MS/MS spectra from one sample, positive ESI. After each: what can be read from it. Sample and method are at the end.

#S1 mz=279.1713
56.966 3 | 60.082 9 = C3H10N+ | 85.029 86 = C4H5O2+ | 86.097 4 | 91.055 4
97.066 3 | 105.034 5 = C7H5O+ | 115.076 3 | 120.081 100 = C8H10N+ | 120.968 2
121.085 3 | 130.050 10 = C5H8NO3+ | 132.102 3 | 149.024 11 = C8H5O3+ | 158.061 3
215.938 2 | 221.081 9 | 232.060 3 | 251.305 2
Annotation: Tentative composition C15H23N2O3+. Likely class: Carboxylic acids and derivatives. It comes off at 8.5 min.

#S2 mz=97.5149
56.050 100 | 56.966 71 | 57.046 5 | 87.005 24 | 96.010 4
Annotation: Not annotated. It comes off at 8.5 min.

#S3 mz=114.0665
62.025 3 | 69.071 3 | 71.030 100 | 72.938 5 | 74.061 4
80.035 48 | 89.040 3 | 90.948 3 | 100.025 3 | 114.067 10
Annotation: Tentative composition C4H8N3O+. Much of the strong signal is not assigned to this ion. It comes off at 8.5 min.

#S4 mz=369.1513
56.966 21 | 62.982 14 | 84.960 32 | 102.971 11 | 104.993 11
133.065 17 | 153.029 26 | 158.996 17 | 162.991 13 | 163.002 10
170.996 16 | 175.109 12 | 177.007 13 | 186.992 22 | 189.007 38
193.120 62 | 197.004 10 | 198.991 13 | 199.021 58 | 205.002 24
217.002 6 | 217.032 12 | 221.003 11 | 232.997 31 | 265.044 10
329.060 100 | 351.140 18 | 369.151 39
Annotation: Tentative composition C16H26NaO8+. Much of the strong signal is not assigned to this ion. It comes off at 8.6 min.

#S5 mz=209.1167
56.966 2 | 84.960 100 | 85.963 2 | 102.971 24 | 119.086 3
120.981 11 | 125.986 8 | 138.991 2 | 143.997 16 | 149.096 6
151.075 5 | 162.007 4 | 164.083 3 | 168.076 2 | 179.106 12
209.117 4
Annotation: Tentative composition C12H17O3+. This spectrum alone may not be enough to confirm it. Much of the strong signal is not assigned to this ion. It comes off at 8.6 min.

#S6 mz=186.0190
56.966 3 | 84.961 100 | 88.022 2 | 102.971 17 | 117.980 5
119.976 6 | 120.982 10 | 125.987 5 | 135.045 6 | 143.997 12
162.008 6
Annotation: Probably not a sample metabolite as such: calcium adduct ion, CaC4H8N3O3+. It comes off at 8.6 min.

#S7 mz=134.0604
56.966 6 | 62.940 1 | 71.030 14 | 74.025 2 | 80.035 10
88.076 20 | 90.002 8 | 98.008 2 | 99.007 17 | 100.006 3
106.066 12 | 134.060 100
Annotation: The ion is C8H8NO+. Possibly formed in the source. It comes off at 8.7 min.

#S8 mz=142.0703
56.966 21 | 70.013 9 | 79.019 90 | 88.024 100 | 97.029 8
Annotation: No confident match or formula. It comes off at 8.8 min.

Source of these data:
Organism or sample type: Equus caballus
Material: blood plasma
Method: dd-MS2 acquisition
Health: equine metabolic syndrome
Dataset: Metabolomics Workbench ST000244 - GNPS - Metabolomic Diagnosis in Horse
